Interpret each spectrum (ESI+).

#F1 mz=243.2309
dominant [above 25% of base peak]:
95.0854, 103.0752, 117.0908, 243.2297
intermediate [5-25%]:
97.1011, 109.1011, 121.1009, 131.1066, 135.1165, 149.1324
Formula candidates: C15H31O2+ (83% of fragment height). If right, neutral C15H30O2, [M+H]+. Assuming C15H31O2+: peaks explained: 131.1066 C7H15O2+, 121.1009 C9H13+, 117.0908 C6H13O2+, 109.1011 C8H13+, 103.0752 C5H11O2+, 97.1011 C7H13+, 95.0854 C7H11+. Elutes at 28.0 min.

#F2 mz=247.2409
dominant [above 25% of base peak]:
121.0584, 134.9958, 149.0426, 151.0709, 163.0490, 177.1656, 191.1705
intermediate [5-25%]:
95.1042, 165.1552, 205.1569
Ion formula C18H31+; adduct and structure open. A better scan would help confirm this. Much of the strong signal is not assigned to this ion. Elutes at 28.1 min.

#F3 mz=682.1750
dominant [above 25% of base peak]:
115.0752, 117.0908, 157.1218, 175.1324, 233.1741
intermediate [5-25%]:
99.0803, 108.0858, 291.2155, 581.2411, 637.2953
Fragments with one fitting formula: 157.1218 C9H17O2+, 117.0908 C6H13O2+, 115.0752 C6H11O2+, 99.0803 C6H11O+. Elutes at 28.4 min.

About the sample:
Species: Mus musculus
Mass spectrometer: LTQ Orbitrap Velos
Method: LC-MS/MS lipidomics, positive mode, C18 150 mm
Time: 6 days
Treatment: mock (PBS)
Material: brain cortex
Extract: MPLEx chloroform/methanol, lipid phase
Strain: C57BL/6J
Data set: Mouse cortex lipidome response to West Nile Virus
